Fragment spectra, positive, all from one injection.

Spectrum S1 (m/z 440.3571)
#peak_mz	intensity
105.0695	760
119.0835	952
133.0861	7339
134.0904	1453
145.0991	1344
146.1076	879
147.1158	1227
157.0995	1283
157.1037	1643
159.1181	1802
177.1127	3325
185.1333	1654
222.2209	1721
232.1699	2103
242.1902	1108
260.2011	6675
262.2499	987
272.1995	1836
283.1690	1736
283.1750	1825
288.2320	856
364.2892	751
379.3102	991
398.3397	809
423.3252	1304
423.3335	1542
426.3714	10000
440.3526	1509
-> Best ion formula, uncertain: C22H50NO7+. It comes off at 84 s. Collision energy 15.

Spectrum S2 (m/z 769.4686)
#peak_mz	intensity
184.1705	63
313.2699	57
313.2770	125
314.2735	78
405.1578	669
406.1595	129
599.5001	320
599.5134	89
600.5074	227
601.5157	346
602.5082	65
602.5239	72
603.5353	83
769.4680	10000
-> Best ion formula, uncertain: C36H74KO14+. This ion alone may not settle the call. It comes off at 92 s. Collision energy 15.

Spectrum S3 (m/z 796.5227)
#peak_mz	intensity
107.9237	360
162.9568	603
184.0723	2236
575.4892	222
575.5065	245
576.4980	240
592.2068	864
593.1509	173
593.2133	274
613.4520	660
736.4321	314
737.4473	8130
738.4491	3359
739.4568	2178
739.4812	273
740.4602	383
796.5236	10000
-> Best ion formula, uncertain: C42H80KNO8P+. This ion alone may not settle the call. It comes off at 146 s. Collision energy 15.

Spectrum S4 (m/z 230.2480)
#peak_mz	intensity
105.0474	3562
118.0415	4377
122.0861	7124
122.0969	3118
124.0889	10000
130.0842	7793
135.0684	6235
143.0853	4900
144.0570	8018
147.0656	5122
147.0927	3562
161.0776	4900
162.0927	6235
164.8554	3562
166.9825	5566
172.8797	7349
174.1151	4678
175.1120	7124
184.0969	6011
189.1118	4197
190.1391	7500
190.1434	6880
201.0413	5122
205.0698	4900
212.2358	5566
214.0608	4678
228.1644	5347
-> Best ion formula, uncertain: C14H32NO+. Much of the strong signal is not assigned to this ion. It comes off at 65 s. Collision energy 15.

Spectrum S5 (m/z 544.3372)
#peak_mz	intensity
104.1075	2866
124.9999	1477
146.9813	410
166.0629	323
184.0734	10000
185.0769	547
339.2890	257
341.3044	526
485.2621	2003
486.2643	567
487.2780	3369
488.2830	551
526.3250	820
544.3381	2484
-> Probably LPC 20:4, C28H50NO7P, as [M+H]+. It comes off at 252 s. Collision energy 15.
Peak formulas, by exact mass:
m/z 544.3381 C28H51NO7P+ precursor
m/z 341.3044 C21H41O3+
m/z 184.0734 C5H15NO4P+
m/z 124.9999 C2H6O4P+
m/z 104.1075 C5H14NO+

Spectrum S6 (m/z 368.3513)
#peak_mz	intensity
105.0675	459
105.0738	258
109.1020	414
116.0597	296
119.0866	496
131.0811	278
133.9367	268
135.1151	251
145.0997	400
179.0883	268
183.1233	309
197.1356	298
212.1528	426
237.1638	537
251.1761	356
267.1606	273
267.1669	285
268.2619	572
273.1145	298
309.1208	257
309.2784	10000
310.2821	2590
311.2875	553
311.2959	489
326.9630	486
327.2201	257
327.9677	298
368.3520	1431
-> Best ion formula, uncertain: C23H46NO2+. This scan alone may not settle the call. It comes off at 101 s. Collision energy 15.
Peak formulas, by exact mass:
m/z 368.3520 C23H46NO2+ precursor
m/z 311.2959 C20H39O2+ (C3H7N lost)
m/z 309.2784 C20H37O2+ (C3H9N lost)
m/z 268.2619 C17H34NO+ (C6H12O lost)
m/z 119.0866 C9H11+
m/z 109.1020 C8H13+

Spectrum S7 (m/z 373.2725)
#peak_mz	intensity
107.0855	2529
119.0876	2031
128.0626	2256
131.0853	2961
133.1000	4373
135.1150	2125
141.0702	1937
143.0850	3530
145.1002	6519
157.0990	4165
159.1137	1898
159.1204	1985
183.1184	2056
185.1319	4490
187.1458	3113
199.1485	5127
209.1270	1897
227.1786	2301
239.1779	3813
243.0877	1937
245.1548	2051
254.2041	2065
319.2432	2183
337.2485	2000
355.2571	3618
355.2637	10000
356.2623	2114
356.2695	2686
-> cholic acid, CC(CCC(=O)O)C1CCC2C3C(O)CC4CC(O)CCC4(C)C3CC(O)C12C or a close isomer (C24H40O5, [M+H-2H2O]+). It comes off at 340 s. Collision energy 15.

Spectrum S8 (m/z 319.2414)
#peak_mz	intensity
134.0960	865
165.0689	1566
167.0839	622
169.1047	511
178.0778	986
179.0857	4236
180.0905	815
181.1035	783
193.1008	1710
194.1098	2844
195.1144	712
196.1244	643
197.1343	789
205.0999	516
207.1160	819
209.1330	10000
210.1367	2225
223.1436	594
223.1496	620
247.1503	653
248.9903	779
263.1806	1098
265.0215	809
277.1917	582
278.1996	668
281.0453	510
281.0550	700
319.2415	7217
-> Best ion formula, uncertain: C24H31+. Possibly formed in the source. It comes off at 169 s. Collision energy 15.
Peak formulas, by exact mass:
m/z 319.2415 C24H31+ precursor
m/z 263.1806 C20H23+ (C4H8 lost)
m/z 223.1496 C17H19+ (C7H12 lost)
m/z 209.1330 C16H17+ (C8H14 lost)
m/z 207.1160 C16H15+ (C8H16 lost)
m/z 194.1098 C15H14+•
m/z 193.1008 C15H13+ (C9H18 lost)
m/z 179.0857 C14H11+ (C10H20 lost)
m/z 165.0689 C13H9+ (C11H22 lost)

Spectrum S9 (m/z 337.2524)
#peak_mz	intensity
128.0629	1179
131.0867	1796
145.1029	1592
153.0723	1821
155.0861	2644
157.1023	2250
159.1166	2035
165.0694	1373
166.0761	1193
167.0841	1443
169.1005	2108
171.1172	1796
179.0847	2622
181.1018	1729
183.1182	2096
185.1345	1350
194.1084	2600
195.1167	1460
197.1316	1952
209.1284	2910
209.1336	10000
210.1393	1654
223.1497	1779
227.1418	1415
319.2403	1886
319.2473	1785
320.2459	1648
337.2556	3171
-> Best ion formula, uncertain: C24H33O+. This scan alone may not settle the call. It comes off at 303 s. Collision energy 15.
Peak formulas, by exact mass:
m/z 337.2556 C24H33O+ precursor
m/z 319.2403 C24H31+ (H2O lost)
m/z 227.1418 C16H19O+ (C8H14 lost)
m/z 223.1497 C17H19+ (C7H14O lost)
m/z 209.1336 C16H17+ (C8H16O lost)
m/z 197.1316 C15H17+ (C9H16O lost)
m/z 195.1167 C15H15+ (C9H18O lost)
m/z 194.1084 C15H14+•
m/z 183.1182 C14H15+ (C10H18O lost)
m/z 181.1018 C14H13+ (C10H20O lost)
m/z 179.0847 C14H11+ (C10H22O lost)
m/z 171.1172 C13H15+ (C11H18O lost)
m/z 169.1005 C13H13+ (C11H20O lost)
m/z 165.0694 C13H9+ (C11H24O lost)
m/z 159.1166 C12H15+ (C12H18O lost)
m/z 157.1023 C12H13+ (C12H20O lost)
m/z 155.0861 C12H11+ (C12H22O lost)
m/z 131.0867 C10H11+
m/z 128.0629 C10H8+•

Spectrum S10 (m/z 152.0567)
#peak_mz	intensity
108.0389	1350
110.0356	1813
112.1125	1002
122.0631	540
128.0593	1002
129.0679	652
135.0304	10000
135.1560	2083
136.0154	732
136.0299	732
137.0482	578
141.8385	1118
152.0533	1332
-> Mass differences fit NH3 to 135.0304. It comes off at 370 s. Collision energy 15.

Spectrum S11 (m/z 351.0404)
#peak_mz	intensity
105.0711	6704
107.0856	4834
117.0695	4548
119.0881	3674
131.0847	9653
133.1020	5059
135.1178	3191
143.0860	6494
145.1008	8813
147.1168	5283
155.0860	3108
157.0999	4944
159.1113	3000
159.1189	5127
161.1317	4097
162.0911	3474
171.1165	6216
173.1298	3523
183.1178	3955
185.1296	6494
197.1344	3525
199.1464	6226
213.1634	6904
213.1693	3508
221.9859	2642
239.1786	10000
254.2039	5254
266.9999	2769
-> Best ion formula, uncertain: C13H16KN2O5S+. This ion alone may not settle the call. It comes off at 346 s. Collision energy 15.

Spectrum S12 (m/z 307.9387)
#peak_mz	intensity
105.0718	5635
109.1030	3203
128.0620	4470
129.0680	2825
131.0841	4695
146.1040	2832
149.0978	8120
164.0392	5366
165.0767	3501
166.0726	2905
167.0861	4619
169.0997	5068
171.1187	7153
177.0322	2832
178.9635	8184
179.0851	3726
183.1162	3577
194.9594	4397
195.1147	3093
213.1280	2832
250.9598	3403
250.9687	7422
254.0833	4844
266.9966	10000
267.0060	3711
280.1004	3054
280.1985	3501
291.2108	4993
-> No confident match or formula. It comes off at 101 s. Collision energy 15.

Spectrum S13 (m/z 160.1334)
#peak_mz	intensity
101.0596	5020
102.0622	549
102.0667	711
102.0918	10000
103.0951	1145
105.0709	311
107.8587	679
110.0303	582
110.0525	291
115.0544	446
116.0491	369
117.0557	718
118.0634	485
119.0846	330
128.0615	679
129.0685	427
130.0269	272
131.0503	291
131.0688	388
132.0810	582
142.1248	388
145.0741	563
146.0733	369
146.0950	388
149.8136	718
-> Ion formula C8H18NO2+; adduct and structure open. This scan alone may not settle the call. It comes off at 348 s. Collision energy 15.
Peak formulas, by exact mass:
m/z 102.0918 C5H12NO+ (C3H6O lost)
m/z 101.0596 C5H9O2+ (C3H9N lost)

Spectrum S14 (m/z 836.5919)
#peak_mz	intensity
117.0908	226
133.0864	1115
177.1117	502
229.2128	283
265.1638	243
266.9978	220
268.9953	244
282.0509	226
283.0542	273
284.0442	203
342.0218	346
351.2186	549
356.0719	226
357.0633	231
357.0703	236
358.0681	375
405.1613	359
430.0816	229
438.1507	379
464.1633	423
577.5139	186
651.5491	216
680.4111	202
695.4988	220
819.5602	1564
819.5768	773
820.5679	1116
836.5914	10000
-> Best ion formula, uncertain: C40H86NO16+. It comes off at 91 s. Collision energy 15.

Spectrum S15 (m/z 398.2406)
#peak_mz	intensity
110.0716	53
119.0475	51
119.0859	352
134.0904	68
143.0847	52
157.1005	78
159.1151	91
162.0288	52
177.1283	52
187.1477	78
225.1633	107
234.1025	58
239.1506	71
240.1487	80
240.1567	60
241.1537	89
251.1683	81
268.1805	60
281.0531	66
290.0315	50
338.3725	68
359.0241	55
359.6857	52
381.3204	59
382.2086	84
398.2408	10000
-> C21H33N3NaO3+; most likely C21H33N3O3 as [M+Na]+. No structure assigned. This ion alone may not settle the call. It comes off at 80 s. Collision energy 15.
Peak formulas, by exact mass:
m/z 398.2408 C21H33N3NaO3+ precursor
m/z 382.2086 C20H29N3NaO3+ (CH4 lost)
m/z 251.1683 C18H21N+•
m/z 240.1567 C11H23NNaO3+ (C10H10N2 lost)
m/z 239.1506 C14H20N2Na+ (C7H13NO3 lost)
m/z 225.1633 C17H21+ (C4H12N3NaO3 lost)
m/z 187.1477 C14H19+
m/z 177.1283 C12H17O+
m/z 162.0288 C7H7NaO3+•
m/z 157.1005 C12H13+
m/z 143.0847 C11H11+
m/z 119.0859 C9H11+
m/z 119.0475 C6H8NaO+
m/z 110.0716 C5H8N3+

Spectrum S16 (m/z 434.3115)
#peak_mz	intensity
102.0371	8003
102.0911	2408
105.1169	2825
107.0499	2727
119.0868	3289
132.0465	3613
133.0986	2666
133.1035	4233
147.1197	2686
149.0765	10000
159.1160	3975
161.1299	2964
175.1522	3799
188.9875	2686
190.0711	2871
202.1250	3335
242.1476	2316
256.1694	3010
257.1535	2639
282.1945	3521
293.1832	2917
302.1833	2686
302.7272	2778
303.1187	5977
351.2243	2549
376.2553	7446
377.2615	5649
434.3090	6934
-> Low-mass fragments fit 119.0868 C9H11+, 107.0499 C7H7O+. It comes off at 80 s. Collision energy 15.

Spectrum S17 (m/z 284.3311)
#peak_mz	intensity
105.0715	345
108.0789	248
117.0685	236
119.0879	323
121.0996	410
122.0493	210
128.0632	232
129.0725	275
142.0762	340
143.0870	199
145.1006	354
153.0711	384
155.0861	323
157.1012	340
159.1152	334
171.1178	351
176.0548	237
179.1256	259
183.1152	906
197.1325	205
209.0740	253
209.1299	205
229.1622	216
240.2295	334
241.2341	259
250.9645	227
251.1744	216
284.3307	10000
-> Unassigned. It comes off at 100 s. Collision energy 15.

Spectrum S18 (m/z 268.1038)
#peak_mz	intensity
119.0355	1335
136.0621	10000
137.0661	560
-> [M+H]+ of C10H13N5O4; best candidate, uncertain: Adenosine, Nc1ncnc2c1ncn2C1OC(CO)C(O)C1O. It comes off at 225 s. Collision energy 15.
Peak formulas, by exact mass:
m/z 136.0621 C5H6N5+ (C5H8O4 lost)
m/z 119.0355 C5H3N4+ (C5H11NO4 lost)
Candidates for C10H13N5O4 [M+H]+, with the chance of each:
Adenosine, Nc1ncnc2c1ncn2C1OC(CO)C(O)C1O 56%
something else 44%

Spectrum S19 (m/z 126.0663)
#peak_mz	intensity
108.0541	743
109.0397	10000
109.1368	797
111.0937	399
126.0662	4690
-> C5H8N3O+; most likely C5H7N3O as [M+H]+. No structure assigned. It comes off at 310 s. Collision energy 15.
Peak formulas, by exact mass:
m/z 126.0662 C5H8N3O+ precursor
m/z 109.0397 C5H5N2O+ (NH3 lost)
Candidates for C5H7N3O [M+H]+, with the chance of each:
2-methoxypyrimidin-4-amine, COc1nccc(N)n1 47%
5-methylcytosine, Cc1cnc(=O)[nH]c1N 15%
something else 38%

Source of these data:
MS platform: Waters SYNAPT G2-S
